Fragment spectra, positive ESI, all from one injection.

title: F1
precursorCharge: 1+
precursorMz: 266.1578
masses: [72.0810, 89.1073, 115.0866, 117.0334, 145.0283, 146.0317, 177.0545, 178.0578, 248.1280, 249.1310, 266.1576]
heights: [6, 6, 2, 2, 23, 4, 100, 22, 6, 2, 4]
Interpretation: [M+H]+ of C14H20N2O3, probably Feruloylputrescine, COc1cc(C=CC(=O)NCCCCN)ccc1O. Likely class: Cinnamic acids and derivatives. What was isolated is the M+1 isotope of that ion. It comes off at 2.0 min.

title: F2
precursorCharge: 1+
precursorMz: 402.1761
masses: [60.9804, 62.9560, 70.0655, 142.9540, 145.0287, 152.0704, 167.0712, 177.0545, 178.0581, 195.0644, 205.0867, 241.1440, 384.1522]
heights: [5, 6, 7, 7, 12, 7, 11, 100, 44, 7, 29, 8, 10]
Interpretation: By mass alone: 152.0704 C8H10NO2+, 70.0655 C4H8N+. No confident formula. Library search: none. It comes off at 2.3 min.

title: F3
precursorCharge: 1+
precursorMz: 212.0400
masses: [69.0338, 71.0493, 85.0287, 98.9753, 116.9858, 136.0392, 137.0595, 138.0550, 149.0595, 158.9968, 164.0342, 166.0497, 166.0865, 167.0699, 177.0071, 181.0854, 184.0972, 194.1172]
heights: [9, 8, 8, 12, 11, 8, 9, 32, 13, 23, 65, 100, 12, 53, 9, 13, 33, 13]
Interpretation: No confident formula. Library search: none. It comes off at 0.7 min.

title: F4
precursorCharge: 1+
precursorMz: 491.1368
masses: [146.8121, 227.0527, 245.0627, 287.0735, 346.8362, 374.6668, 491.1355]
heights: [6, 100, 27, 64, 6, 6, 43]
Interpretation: Tentatively CC(=O)OCC1OC(CO)(OC2OC(CO)C(O)C(OC(C)=O)C2O)C(O)C1OC(C)=O or a related isomer (C18H28O14, [M+Na]+). It comes off at 2.1 min.
Peak formulas, by exact mass: 227.0527 = C8H12NaO6+; 245.0627 = C8H14NaO7+; 287.0735 = C10H16NaO8+; 491.1355 = C18H28NaO14+ (precursor)
Chance of each structure for C18H28O14 [M+Na]+: 0.06 CC(=O)OCC1OC(OC2(CO)OC(COC(C)=O)C(OC(C)=O)C2O)C(O)C(O)C1O; 0.04 CC(=O)OCC1OC(OC2(COC(C)=O)OC(CO)C(O)C2O)C(O)C(OC(C)=O)C1O; 0.03 CC(=O)OCC1OC(CO)(OC2OC(CO)C(O)C(OC(C)=O)C2O)C(O)C1OC(C)=O; 0.87 not listed

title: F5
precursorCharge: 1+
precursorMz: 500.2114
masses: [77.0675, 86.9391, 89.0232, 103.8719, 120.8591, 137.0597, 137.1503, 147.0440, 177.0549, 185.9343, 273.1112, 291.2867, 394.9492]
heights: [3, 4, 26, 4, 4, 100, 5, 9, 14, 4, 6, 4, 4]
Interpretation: Ranked ion formulas (unconfirmed): C23H34NO11+, score 0.51. The first would be C23H30O11 as [M+NH4]+. If C23H34NO11+: fragment formulas: 273.1112 C16H17O4+, 177.0549 C10H9O3+, 147.0440 C9H7O2+, 137.0597 C8H9O2+, 89.0232 C3H5O3+. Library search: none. It comes off at 0.8 min.

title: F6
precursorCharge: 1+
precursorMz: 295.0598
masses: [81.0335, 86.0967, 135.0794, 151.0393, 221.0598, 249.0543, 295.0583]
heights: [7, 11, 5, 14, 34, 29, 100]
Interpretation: Neutral losses: CH2O2 to 249.0543, C2H2O3 to 221.0598. By mass alone: 86.0967 C5H12N+, 81.0335 C5H5O+. Possible markers: 86.0967 (leucine or isoleucine immonium). Ranked ion formulas (unconfirmed): C9H15N2O7S+, score 0.23. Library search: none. It comes off at 1.2 min.

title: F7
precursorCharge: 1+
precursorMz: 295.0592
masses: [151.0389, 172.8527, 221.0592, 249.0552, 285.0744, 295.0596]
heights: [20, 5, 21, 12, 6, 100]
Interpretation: Ion formula probably C17H11O5+. It comes off at 0.7 min.
Peak formulas, by exact mass: 221.0592 = C15H9O2+; 249.0552 = C16H9O3+; 295.0596 = C17H11O5+ (precursor)

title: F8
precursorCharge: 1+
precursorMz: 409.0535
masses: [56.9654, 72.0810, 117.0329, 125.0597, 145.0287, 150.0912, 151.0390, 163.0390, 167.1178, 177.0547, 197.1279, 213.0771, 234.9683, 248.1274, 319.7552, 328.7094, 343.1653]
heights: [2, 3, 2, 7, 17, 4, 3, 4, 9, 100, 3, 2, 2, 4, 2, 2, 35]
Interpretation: By mass alone: 167.1178 C9H15N2O+, 125.0597 C7H9O2+. No confident formula. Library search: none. It comes off at 2.0 min.

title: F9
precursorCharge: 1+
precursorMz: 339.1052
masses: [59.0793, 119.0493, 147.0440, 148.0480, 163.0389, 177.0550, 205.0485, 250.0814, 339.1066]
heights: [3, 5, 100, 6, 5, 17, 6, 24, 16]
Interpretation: Tentatively 4-P-Coumaroylquinic acid, O=C(C=Cc1ccc(O)cc1)OC1C(O)CC(O)(C(=O)O)CC1O or a related isomer (C16H18O8, [M+H]+). It comes off at 1.3 min.
Peak formulas, by exact mass: 119.0493 = C8H7O+; 147.0440 = C9H7O2+; 163.0389 = C9H7O3+; 177.0550 = C10H9O3+; 339.1066 = C16H19O8+ (precursor)
Chance of each structure for C16H18O8 [M+H]+: 0.30 O=C(C=Cc1ccc(O)cc1)OC1CC(O)(C(=O)O)CC(O)C1O; 0.12 4-P-Coumaroylquinic acid, O=C(C=Cc1ccc(O)cc1)OC1C(O)CC(O)(C(=O)O)CC1O; 0.58 not listed

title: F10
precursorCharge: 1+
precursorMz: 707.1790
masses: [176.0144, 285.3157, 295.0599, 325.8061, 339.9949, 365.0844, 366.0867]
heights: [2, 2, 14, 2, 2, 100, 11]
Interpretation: Ion formula probably C30H36NaO18+. It comes off at 1.8 min.
Peak formulas, by exact mass: 295.0599 = C17H11O5+; 365.0844 = C15H18NaO9+

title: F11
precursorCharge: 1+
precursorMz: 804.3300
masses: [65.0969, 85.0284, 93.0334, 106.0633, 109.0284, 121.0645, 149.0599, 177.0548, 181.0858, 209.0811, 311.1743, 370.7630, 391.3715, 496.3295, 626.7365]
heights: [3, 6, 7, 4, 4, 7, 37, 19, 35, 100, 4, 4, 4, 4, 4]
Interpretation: By mass alone: 121.0645 C8H9O+, 93.0334 C6H5O+, 85.0284 C4H5O2+. No confident formula. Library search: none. It comes off at 2.4 min.

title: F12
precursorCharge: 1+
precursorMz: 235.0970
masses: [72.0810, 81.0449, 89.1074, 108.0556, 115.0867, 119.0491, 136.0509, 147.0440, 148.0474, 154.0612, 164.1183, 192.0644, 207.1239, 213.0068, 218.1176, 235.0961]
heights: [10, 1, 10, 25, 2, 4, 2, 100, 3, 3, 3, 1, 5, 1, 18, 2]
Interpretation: By mass alone: 108.0556 C5H6N3+, 89.1074 C4H13N2+, 72.0810 C4H10N+. No confident formula. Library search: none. It comes off at 1.3 min.

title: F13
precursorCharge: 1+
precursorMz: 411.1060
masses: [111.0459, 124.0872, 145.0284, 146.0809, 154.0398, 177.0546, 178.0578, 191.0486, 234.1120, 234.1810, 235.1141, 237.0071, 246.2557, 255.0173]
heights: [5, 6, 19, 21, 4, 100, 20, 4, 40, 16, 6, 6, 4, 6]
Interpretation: By mass alone: 146.0809 C6H12NO3+, 124.0872 C6H10N3+. No confident formula. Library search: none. It comes off at 2.1 min.

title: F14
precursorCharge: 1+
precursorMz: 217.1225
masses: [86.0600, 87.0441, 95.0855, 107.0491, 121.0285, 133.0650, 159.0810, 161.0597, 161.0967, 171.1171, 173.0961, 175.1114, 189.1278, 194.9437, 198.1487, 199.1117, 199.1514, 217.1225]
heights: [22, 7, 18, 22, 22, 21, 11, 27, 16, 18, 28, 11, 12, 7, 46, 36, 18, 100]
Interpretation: Ion formula probably C14H17O2+. It comes off at 2.2 min.
Peak formulas, by exact mass: 87.0441 = C4H7O2+; 95.0855 = C7H11+; 107.0491 = C7H7O+; 121.0285 = C7H5O2+; 133.0650 = C9H9O+; 159.0810 = C11H11O+; 161.0597 = C10H9O2+; 161.0967 = C11H13O+; 171.1171 = C13H15+; 173.0961 = C12H13O+; 175.1114 = C12H15O+; 189.1278 = C13H17O+; 199.1117 = C14H15O+; 217.1225 = C14H17O2+ (precursor)
Chance of each structure for C14H16O2 [M+H]+: 0.39 Acylfulvene, CC1=CC2=C(C)C3(CC3)C(C)(O)C(=O)C2=C1; 0.07 C=C(C)C1Cc2c(C=O)cccc2CC1O; 0.54 not listed

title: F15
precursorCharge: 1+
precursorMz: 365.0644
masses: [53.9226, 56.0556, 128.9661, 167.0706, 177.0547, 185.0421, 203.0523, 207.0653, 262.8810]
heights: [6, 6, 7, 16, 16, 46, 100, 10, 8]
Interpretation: By mass alone: 167.0706 C9H11O3+. Ranked ion formulas (unconfirmed): C18H14NaO7+, score 0.16. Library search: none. It comes off at 2.2 min.

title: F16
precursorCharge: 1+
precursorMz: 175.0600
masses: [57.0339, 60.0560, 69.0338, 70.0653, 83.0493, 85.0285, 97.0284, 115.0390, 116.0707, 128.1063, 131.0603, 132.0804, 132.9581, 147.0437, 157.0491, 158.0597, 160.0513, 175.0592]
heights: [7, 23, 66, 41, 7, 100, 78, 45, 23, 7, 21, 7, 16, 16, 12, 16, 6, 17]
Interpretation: Neutral losses: H2O to 157.0491, C2H4O2 to 115.0390. By mass alone: 131.0603 C8H7N2+, 115.0390 C5H7O3+, 97.0284 C5H5O2+, 85.0285 C4H5O2+, 83.0493 C5H7O+, 70.0653 C4H8N+, 69.0338 C4H5O+, 57.0339 C3H5O+. Possible markers: 70.0653 (proline immonium). No confident formula. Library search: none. It comes off at 0.5 min.

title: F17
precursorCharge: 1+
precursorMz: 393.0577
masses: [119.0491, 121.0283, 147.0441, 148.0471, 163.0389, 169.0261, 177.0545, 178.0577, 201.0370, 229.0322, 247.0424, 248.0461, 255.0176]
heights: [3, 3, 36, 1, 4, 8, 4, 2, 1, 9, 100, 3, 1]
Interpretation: Ranked ion formulas (unconfirmed): C19H14NaO8+, score 0.88. The first would be C19H14O8 as [M+Na]+. If C19H14NaO8+: fragment formulas: 177.0545 C10H9O3+, 169.0261 C9H6NaO2+, 147.0441 C9H7O2+. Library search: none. It comes off at 2.0 min.

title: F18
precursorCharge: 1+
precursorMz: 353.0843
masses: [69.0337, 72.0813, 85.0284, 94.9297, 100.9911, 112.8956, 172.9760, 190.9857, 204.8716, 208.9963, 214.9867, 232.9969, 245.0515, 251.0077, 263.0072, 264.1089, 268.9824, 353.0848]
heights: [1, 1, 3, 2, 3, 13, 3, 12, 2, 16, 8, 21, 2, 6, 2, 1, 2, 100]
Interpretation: By mass alone: 85.0284 C4H5O2+, 72.0813 C4H10N+, 69.0337 C4H5O+. No confident formula. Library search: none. It comes off at 0.3 min.

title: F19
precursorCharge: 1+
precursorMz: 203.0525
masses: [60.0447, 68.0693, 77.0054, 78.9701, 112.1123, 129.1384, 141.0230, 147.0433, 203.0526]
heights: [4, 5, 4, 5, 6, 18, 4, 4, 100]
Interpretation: By mass alone: 60.0447 C2H6NO+. No confident formula. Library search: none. It comes off at 1.6 min.

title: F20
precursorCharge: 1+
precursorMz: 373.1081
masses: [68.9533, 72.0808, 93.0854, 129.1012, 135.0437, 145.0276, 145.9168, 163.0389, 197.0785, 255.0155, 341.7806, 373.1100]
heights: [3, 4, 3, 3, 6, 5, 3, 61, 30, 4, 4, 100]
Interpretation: By mass alone: 72.0808 C4H10N+. No confident formula. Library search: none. It comes off at 2.1 min.

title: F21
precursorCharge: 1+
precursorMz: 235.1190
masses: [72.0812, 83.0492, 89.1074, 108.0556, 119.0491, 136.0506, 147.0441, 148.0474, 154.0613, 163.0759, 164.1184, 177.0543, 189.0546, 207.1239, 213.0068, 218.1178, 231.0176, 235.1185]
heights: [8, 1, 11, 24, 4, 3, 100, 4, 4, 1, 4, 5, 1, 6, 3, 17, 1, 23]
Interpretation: [M+H]+ of C11H14N4O2; best candidate, uncertain: pre-aurantiamine, CC(C)C1NC(=O)C(=Cc2c[nH]cn2)NC1=O. Likely class: Carboxylic acids and derivatives. It comes off at 1.3 min.
Peak formulas, by exact mass: 72.0812 = C4H10N+; 108.0556 = C5H6N3+; 147.0441 = C9H7O2+; 154.0613 = C6H8N3O2+; 207.1239 = C10H15N4O+; 235.1185 = C11H15N4O2+ (precursor)
Chance of each structure for C11H14N4O2 [M+H]+: 0.57 pre-aurantiamine, CC(C)C1NC(=O)C(=Cc2c[nH]cn2)NC1=O; 0.43 not listed

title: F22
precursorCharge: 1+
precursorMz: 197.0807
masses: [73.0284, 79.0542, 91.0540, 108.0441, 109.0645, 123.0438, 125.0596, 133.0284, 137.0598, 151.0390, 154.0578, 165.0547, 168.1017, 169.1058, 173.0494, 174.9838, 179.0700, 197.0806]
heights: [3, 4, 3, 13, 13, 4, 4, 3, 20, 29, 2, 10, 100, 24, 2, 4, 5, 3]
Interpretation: Ion C10H13O4+, likely [M+H]+ of C10H12O4; structure open. It comes off at 0.8 min.

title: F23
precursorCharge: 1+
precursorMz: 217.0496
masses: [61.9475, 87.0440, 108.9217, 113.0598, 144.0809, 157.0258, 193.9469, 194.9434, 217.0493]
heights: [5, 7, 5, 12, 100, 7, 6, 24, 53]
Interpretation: Ion formula probably C12H9O4+. Another ion of the same compound would help confirm this. Much of the strong signal is not assigned to this ion. It comes off at 1.6 min.

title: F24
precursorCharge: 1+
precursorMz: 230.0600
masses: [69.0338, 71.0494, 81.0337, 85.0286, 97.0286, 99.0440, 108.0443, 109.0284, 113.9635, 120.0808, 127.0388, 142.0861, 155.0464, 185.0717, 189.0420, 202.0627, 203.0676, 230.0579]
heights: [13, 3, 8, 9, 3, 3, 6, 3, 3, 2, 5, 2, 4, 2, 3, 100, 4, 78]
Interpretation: By mass alone: 108.0443 C6H6NO+, 85.0286 C4H5O2+, 81.0337 C5H5O+, 69.0338 C4H5O+. No confident formula. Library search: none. It comes off at 0.6 min.

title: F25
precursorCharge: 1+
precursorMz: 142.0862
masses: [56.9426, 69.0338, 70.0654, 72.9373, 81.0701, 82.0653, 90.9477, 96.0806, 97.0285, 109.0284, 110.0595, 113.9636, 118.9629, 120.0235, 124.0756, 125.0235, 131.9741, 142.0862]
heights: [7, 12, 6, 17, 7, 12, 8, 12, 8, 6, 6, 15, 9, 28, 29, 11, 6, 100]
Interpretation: The ion is C7H12NO2+. Possibly formed in the source. It comes off at 0.6 min.

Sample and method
Source given for the study: C57BL/6N
Instrument: Q Exactive
Sample: time: pre sleep deprivation; extract: methanol-water (1:1); material: rodent bedding; method: C18 reverse phase, positive mode, Q Exactive; latitude and longitude as deposited: 42.06 N, 87.67 W
Title: ONR Primary - Stool
Keywords: sleep, GNPS, ONR, Stool, Metabolomics
Accession: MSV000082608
